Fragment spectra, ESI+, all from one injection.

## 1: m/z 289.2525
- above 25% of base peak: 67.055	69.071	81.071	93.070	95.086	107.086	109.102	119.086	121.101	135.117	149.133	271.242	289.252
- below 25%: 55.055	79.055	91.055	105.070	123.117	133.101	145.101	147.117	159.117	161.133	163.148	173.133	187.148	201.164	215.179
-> C20H33O+; most likely C20H34O2 as [M+H-H2O]+. No structure assigned. Likely class: Fatty Acyls. Energy setting: 27.5.
Fragment ions: 55.055: C4H7+; 67.055: C5H7+; 69.071: C5H9+; 79.055: C6H7+; 81.071: C6H9+; 91.055: C7H7+ (C13H26O lost); 93.070: C7H9+ (C13H24O lost); 95.086: C7H11+ (C13H22O lost); 105.070: C8H9+ (C12H24O lost); 107.086: C8H11+ (C12H22O lost); 109.102: C8H13+ (C12H20O lost); 119.086: C9H11+ (C11H22O lost); 121.101: C9H13+ (C11H20O lost); 123.117: C9H15+ (C11H18O lost); 133.101: C10H13+ (C10H20O lost); 135.117: C10H15+ (C10H18O lost); 145.101: C11H13+ (C9H20O lost); 147.117: C11H15+ (C9H18O lost); 149.133: C11H17+ (C9H16O lost); 159.117: C12H15+ (C8H18O lost); 161.133: C12H17+ (C8H16O lost); 163.148: C12H19+ (C8H14O lost); 173.133: C13H17+ (C7H16O lost); 187.148: C14H19+ (C6H14O lost); 201.164: C15H21+ (C5H12O lost); 215.179: C16H23+ (C4H10O lost); 271.242: C20H31+ (H2O lost); 289.252: C20H33O+ precursor

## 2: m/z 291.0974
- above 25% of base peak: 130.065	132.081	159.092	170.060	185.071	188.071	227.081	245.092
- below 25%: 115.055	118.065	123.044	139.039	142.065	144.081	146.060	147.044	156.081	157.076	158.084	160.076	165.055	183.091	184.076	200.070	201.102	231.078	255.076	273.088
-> [M+H]+ of C14H14N2O5; best candidate, uncertain: Malonyltryptophan, O=C(O)CC(=O)NC(Cc1c[nH]c2ccccc12)C(=O)O. Likely class: Carboxylic acids and derivatives. Energy setting: 27.5.
Ranked candidates for C14H14N2O5 [M+H]+: Malonyltryptophan, O=C(O)CC(=O)NC(Cc1c[nH]c2ccccc12)C(=O)O (68%); something else (32%)
Fragment ions: 115.055: C9H7+ (C5H8N2O5 lost); 118.065: C8H8N+ (C6H7NO5 lost); 123.044: C7H7O2+ (C7H8N2O3 lost); 130.065: C9H8N+ (C5H7NO5 lost); 132.081: C9H10N+ (C5H5NO5 lost); 139.039: C7H7O3+ (C7H8N2O2 lost); 142.065: C10H8N+ (C4H7NO5 lost); 144.081: C10H10N+ (C4H5NO5 lost); 146.060: C9H8NO+ (C5H7NO4 lost); 147.044: C9H7O2+ (C5H8N2O3 lost); 156.081: C11H10N+ (C3H5NO5 lost); 157.076: C10H9N2+ (C4H6O5 lost); 159.092: C10H11N2+ (C4H4O5 lost); 160.076: C10H10NO+ (C4H5NO4 lost); 170.060: C11H8NO+ (C3H7NO4 lost); 184.076: C12H10NO+ (C2H5NO4 lost); 185.071: C11H9N2O+ (C3H6O4 lost); 188.071: C11H10NO2+ (C3H5NO3 lost); 200.070: C12H10NO2+ (C2H5NO3 lost); 201.102: C12H13N2O+ (C2H2O4 lost); 227.081: C13H11N2O2+ (CH2O2 + H2O lost); 231.078: C12H11N2O3+ (C2H4O2 lost); 245.092: C13H13N2O3+ (CH2O2 lost); 255.076: C14H11N2O3+ (2 H2O lost); 273.088: C14H13N2O4+ (H2O lost)

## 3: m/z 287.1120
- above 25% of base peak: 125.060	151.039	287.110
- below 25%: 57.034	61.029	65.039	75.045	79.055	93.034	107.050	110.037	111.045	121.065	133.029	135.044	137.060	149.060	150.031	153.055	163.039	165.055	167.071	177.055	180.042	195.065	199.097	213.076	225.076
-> Mass differences fit C6H10O5 to 125.060, C6H12O6 to 107.050. Ranked ion formulas (unconfirmed): C13H19O7+, score 0.90. If right, neutral C13H18O7, [M+H]+. Assuming C13H19O7+: fragments: 225.076 C11H13O5+, 213.076 C10H13O5+, 199.097 C10H15O4+, 195.065 C10H11O4+, 177.055 C10H9O3+, 167.071 C9H11O3+, 165.055 C9H9O3+, 153.055 C8H9O3+, 151.039 C8H7O3+, 149.060 C9H9O2+, 137.060 C8H9O2+, 135.044 C8H7O2+, 133.029 C8H5O2+, 125.060 C7H9O2+, 121.065 C8H9O+, 111.045 C6H7O2+, 107.050 C7H7O+, 93.034 C6H5O+, 79.055 C6H7+, 75.045 C3H7O2+, 65.039 C5H5+, 61.029 C2H5O2+, 57.034 C3H5O+. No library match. Energy setting: 27.5.

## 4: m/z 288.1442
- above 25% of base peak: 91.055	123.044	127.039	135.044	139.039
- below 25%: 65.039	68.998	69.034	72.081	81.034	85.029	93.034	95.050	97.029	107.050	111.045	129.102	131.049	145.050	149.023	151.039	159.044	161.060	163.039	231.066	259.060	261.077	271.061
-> Ion formula probably C13H22NO6+. Energy setting: 27.5.
Fragment ions: 65.039: C5H5+; 68.998: C3HO2+; 69.034: C4H5O+; 81.034: C5H5O+; 85.029: C4H5O2+; 91.055: C7H7+ (C6H15NO6 lost); 93.034: C6H5O+ (C7H17NO5 lost); 95.050: C6H7O+ (C7H15NO5 lost); 97.029: C5H5O2+ (C8H17NO4 lost); 107.050: C7H7O+ (C6H15NO5 lost); 111.045: C6H7O2+ (C7H15NO4 lost); 123.044: C7H7O2+ (C6H15NO4 lost); 127.039: C6H7O3+ (C7H15NO3 lost); 131.049: C9H7O+ (C4H15NO5 lost); 135.044: C8H7O2+ (C5H15NO4 lost); 139.039: C7H7O3+ (C6H15NO3 lost); 145.050: C6H9O4+ (C7H13NO2 lost); 149.023: C8H5O3+ (C5H17NO3 lost); 151.039: C8H7O3+ (C5H15NO3 lost); 159.044: C10H7O2+ (C3H15NO4 lost)

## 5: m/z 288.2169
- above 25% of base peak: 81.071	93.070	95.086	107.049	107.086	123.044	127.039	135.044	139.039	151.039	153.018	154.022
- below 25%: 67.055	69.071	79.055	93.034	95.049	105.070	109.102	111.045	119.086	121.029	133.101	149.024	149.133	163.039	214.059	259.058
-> C15H30NO4+; most likely C15H26O4 as [M+NH4]+. No structure assigned. Energy setting: 27.5.
Fragment ions: 67.055: C5H7+; 69.071: C5H9+; 79.055: C6H7+; 81.071: C6H9+; 93.034: C6H5O+ (C9H25NO3 lost); 93.070: C7H9+ (C8H21NO4 lost); 95.049: C6H7O+ (C9H23NO3 lost); 95.086: C7H11+ (C8H19NO4 lost); 105.070: C8H9+ (C7H21NO4 lost); 107.049: C7H7O+ (C8H23NO3 lost); 107.086: C8H11+ (C7H19NO4 lost); 109.102: C8H13+ (C7H17NO4 lost); 111.045: C6H7O2+ (C9H23NO2 lost); 119.086: C9H11+ (C6H19NO4 lost); 121.029: C7H5O2+ (C8H25NO2 lost); 123.044: C7H7O2+ (C8H23NO2 lost); 127.039: C6H7O3+ (C9H23NO lost); 133.101: C10H13+ (C5H17NO4 lost); 135.044: C8H7O2+ (C7H23NO2 lost); 139.039: C7H7O3+ (C8H23NO lost); 149.133: C11H17+ (C4H13NO4 lost)

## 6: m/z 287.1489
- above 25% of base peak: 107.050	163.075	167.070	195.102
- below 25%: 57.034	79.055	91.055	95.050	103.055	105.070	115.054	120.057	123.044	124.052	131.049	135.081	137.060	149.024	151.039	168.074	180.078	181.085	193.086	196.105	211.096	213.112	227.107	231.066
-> Tentatively COc1cc(CCCO)cc(OC)c1OC(CO)CO or a related isomer (C14H22O6, [M+H]+). Energy setting: 27.5.
Ranked candidates for C14H22O6 [M+H]+: COc1cc(CCCO)cc(OC)c1OC(CO)CO (37%); something else (63%)
Fragment ions: 79.055: C6H7+; 103.055: C8H7+ (C6H16O6 lost); 105.070: C8H9+ (C6H14O6 lost); 107.050: C7H7O+ (C7H16O5 lost); 123.044: C7H7O2+ (C7H16O4 lost); 135.081: C9H11O+ (C5H12O5 lost); 167.070: C9H11O3+ (C5H12O3 lost); 195.102: C11H15O3+ (C3H8O3 lost); 211.096: C11H15O4+ (C3H8O2 lost); 213.112: C11H17O4+ (C3H6O2 lost)

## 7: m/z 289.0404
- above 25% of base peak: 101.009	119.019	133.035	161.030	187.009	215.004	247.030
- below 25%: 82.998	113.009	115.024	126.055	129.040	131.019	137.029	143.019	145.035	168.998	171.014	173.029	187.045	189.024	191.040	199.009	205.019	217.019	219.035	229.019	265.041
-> Mass differences fit C2H2O to 247.030. No formula scored well. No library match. Energy setting: 27.5.

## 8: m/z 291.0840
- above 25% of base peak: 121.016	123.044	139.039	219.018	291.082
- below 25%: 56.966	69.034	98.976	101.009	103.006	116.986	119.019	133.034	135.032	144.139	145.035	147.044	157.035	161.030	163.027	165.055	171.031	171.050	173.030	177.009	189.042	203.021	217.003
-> By mass alone: 139.039 C7H7O3+, 123.044 C7H7O2+. No formula scored well. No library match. Energy setting: 27.5.

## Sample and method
Source given for the study: Schisandra chinensis
Mass spectrometer: Q Exactive
Title: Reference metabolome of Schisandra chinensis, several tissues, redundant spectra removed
